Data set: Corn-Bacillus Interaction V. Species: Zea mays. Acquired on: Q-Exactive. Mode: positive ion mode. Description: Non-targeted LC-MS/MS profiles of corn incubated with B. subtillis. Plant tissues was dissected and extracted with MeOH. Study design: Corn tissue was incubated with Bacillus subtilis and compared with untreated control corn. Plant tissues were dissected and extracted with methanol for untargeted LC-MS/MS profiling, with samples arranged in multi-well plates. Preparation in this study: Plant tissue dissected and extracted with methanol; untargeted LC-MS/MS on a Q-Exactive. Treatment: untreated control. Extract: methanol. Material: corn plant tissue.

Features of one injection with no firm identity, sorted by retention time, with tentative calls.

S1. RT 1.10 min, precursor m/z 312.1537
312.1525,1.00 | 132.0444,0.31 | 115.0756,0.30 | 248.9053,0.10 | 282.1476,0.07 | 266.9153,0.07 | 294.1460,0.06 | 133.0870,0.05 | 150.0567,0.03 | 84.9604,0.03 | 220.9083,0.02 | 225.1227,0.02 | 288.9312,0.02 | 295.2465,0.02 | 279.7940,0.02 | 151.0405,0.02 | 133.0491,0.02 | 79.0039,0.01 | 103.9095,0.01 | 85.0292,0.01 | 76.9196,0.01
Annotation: Ion C12H23N3NaO5+, likely [M+Na]+ of C12H23N3O5; structure open. (p = 0.81).
Assigned peaks: 312.1525 = C12H23N3NaO5+ (precursor) | 225.1227 = C11H17N2O3+ loss of CH6NNaO2 | 133.0870 = C6H13O3+ loss of C6H10N3NaO2 | 132.0444 = C8H6NO+ loss of C4H17N2NaO4 | 115.0756 = C6H11O2+ loss of C6H12N3NaO3 | 85.0292 = C4H5O2+

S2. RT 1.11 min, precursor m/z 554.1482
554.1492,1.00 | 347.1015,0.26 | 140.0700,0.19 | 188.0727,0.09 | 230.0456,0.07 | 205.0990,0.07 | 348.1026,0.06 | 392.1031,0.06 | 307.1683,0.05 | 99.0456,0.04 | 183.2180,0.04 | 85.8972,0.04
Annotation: Tentative composition C22H29NNaO14+. (p = 0.51).
Assigned peaks: 554.1492 = C22H29NNaO14+ (precursor) | 392.1031 = C11H22NO14+ loss of C11H7Na | 347.1015 = C17H17NO7+• | 230.0456 = C12H8NO4+ | 140.0700 = C7H10NO2+

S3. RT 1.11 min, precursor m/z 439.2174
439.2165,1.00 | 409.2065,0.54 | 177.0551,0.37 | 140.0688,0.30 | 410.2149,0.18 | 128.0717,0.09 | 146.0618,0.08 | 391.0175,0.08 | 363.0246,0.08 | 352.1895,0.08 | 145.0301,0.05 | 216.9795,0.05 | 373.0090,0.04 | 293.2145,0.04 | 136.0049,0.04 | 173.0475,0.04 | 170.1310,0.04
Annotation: Precursor loses CH2O to 409.2065. Fragments with one fitting formula: 128.0717 C6H10NO2+.

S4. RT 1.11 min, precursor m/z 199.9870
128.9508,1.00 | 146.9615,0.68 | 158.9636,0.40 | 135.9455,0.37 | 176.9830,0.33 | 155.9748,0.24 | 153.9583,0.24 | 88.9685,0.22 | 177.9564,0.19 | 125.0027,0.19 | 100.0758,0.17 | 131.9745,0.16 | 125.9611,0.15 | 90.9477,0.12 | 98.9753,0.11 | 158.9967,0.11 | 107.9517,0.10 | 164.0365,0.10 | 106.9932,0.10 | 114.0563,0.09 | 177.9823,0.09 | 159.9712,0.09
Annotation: Likely inorganic or metal-containing ion. (p = 0.80)

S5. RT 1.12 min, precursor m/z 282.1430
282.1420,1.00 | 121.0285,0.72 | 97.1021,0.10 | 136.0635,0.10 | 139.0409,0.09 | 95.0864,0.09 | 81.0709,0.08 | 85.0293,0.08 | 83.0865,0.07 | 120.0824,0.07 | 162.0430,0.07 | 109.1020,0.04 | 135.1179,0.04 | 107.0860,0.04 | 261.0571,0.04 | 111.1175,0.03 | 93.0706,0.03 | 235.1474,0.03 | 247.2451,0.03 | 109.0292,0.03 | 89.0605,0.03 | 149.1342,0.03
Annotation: Fragments with one fitting formula: 97.1021 C7H13+, 95.0864 C7H11+, 85.0293 C4H5O2+, 83.0865 C6H11+, 81.0709 C6H9+.

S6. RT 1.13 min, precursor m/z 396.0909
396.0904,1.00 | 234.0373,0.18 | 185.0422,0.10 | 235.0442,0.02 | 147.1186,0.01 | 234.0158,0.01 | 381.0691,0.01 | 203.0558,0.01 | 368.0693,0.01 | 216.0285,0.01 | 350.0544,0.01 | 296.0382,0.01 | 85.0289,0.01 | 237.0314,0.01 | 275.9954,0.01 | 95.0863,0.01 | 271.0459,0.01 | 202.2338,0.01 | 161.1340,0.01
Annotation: [M+Na]+ of C15H19NO10; probably DIMBOA + O-Hex, COc1ccc2c(c1)OC(OC1OC(CO)C(O)C(O)C1O)C(=O)N2O or a near isomer. (p = 0.74).
Chance of each structure for C15H19NO10 [M+Na]+: DIMBOA + O-Hex, COc1ccc2c(c1)OC(OC1OC(CO)C(O)C(O)C1O)C(=O)N2O, p=0.74 | other, p=0.26
Assigned peaks: 396.0904 = C15H19NNaO10+ (precursor) | 234.0373 = C9H9NNaO5+ loss of C6H10O5 | 216.0285 = C11H6NO4+ loss of C4H13NaO6 | 203.0558 = C8H11O6+ loss of C7H8NNaO4 | 185.0422 = C6H10NaO5+

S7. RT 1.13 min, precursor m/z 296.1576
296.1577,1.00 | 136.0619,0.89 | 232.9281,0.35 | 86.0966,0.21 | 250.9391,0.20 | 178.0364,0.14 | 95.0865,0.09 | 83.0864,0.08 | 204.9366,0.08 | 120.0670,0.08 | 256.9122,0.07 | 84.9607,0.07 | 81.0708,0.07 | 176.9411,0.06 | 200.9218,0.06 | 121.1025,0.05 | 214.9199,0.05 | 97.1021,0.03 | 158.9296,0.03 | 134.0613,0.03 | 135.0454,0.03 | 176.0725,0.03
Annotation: Tentative composition C12H23N3NaO4+. Another ion of the same compound would help confirm this. (p = 0.60).
Assigned peaks: 296.1577 = C12H23N3NaO4+ (precursor) | 95.0865 = C7H11+ | 86.0966 = C5H12N+ | 83.0864 = C6H11+ | 81.0708 = C6H9+

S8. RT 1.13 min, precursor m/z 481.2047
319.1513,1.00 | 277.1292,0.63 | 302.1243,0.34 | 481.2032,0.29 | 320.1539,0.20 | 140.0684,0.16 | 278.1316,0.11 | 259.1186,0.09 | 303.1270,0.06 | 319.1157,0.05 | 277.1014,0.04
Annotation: Tentative composition C19H33N2O12+. A better scan would help confirm this. (p = 0.52).
Assigned peaks: 481.2032 = C19H33N2O12+ (precursor) | 319.1513 = C13H23N2O7+ loss of C6H10O5 | 302.1243 = C13H20NO7+ loss of C6H13NO5 | 277.1292 = C12H21O7+ | 259.1186 = C12H19O6+

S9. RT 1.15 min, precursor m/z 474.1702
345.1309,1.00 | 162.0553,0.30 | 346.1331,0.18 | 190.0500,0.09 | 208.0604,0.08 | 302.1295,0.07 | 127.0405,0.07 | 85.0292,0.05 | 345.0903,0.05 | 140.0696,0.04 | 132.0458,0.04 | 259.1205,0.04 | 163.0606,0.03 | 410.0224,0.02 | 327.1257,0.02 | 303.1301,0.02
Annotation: [M+H]+ of C20H23N7O7; a weak lead is Folinic acid, Nc1nc(=O)c2c([nH]1)NCC(CNc1ccc(C(=O)NC(CCC(=O)O)C(=O)O)cc1)N2C=O or something close to it. (p = 0.54).
Chance of each structure for C20H23N7O7 [M+H]+: Folinic acid, Nc1nc(=O)c2c([nH]1)NCC(CNc1ccc(C(=O)NC(CCC(=O)O)C(=O)O)cc1)N2C=O, p=0.35 | 10-Formyltetrahydrofolate, Nc1nc2c(c(=O)[nH]1)NC(CN(C=O)c1ccc(C(=O)NC(CCC(=O)O)C(=O)O)cc1)CN2, p=0.09 | CN1C(=O)c2nc(N)nc(=O)n2CC1CNc1ccc(C(=O)NC(CCC(=O)O)C(=O)O)cc1, p=0.03 | other, p=0.53
Assigned peaks: 345.1309 = C15H17N6O4+ loss of C5H7NO3 | 190.0500 = C10H8NO3+ | 162.0553 = C9H8NO2+ | 85.0292 = C4H5O2+

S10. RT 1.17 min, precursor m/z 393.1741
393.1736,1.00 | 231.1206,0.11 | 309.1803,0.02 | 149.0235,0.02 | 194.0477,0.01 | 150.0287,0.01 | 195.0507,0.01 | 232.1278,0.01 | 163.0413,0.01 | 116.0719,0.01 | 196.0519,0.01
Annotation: Ion C15H30NaO10+, likely [M+Na]+ of C15H30O10; structure open. A better scan would help confirm this. (p = 0.79).
Assigned peaks: 393.1736 = C15H30NaO10+ (precursor) | 231.1206 = C9H20NaO5+ loss of C6H10O5 | 195.0507 = C6H11O7+ loss of C9H19NaO3 | 149.0235 = C8H5O3+

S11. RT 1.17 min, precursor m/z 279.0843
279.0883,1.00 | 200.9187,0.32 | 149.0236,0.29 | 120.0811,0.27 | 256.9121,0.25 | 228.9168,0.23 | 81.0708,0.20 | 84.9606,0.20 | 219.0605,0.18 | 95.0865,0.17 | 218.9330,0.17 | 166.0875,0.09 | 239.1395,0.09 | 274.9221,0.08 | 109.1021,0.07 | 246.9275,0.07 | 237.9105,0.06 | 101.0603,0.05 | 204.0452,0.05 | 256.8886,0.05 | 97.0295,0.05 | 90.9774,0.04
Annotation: Fragments with one fitting formula: 120.0811 C8H10N+, 109.1021 C8H13+, 101.0603 C5H9O2+, 97.0295 C5H5O2+, 95.0865 C7H11+, 81.0708 C6H9+. Commonly read as 120.0811 (phenylalanine immonium), though other structures fit.

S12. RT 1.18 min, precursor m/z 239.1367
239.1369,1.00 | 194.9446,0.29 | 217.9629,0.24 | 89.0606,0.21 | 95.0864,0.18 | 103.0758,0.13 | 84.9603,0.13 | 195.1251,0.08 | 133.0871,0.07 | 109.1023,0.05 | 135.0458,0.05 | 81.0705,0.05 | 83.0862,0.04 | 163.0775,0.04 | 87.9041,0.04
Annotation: Composition C10H20N2NaO3+; not identified further. Another ion of the same compound would help confirm this.

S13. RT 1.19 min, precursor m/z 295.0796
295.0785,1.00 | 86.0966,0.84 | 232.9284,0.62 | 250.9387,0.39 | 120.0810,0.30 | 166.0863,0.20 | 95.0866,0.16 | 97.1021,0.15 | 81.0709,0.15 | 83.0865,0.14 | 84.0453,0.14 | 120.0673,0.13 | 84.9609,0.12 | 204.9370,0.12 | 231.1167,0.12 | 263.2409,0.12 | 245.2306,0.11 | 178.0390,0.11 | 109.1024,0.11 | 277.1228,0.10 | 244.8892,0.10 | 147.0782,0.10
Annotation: Likely inorganic or metal-containing ion. A better scan would help confirm this. (p = 0.78)

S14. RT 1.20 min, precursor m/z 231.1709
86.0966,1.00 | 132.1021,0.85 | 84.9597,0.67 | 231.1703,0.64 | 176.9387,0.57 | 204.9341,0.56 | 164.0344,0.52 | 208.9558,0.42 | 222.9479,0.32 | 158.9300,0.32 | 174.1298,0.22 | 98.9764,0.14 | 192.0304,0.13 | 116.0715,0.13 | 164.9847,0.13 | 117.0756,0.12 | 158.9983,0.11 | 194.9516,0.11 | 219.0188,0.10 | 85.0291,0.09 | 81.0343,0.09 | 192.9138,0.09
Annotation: Ion C11H23N2O3+, likely [M+H]+ of C11H22N2O3; structure open. Some main peaks are unassigned, so the spectrum may be mixed.

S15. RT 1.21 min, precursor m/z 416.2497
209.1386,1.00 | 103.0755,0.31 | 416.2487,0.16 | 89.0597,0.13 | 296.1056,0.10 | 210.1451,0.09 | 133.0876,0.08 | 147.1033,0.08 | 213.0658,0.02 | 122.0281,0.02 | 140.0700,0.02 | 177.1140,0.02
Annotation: Tentative composition C17H38NO10+. This spectrum alone may not be enough to confirm it. (p = 0.72).
Assigned peaks: 416.2487 = C17H38NO10+ (precursor) | 209.1386 = C9H21O5+ | 103.0755 = C5H11O2+ | 89.0597 = C4H9O2+
